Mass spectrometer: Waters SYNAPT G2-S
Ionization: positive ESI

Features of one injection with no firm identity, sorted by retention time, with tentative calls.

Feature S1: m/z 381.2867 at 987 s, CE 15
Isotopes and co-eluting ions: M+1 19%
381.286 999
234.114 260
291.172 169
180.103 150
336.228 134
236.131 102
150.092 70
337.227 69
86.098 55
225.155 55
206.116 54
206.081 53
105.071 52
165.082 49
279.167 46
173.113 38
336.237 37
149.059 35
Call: Losses from the precursor: C2H7N to 336.228.

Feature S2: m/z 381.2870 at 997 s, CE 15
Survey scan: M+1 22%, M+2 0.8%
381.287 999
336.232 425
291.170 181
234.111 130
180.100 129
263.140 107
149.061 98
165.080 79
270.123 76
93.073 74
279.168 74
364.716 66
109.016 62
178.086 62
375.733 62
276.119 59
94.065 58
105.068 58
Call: Losses from the precursor: C2H7N to 336.232.

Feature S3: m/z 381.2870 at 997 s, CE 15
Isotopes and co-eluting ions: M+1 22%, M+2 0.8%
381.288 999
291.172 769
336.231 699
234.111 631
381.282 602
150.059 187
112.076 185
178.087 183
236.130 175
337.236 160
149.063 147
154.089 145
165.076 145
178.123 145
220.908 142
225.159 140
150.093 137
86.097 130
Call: Losses from the precursor: C2H7N to 336.231.
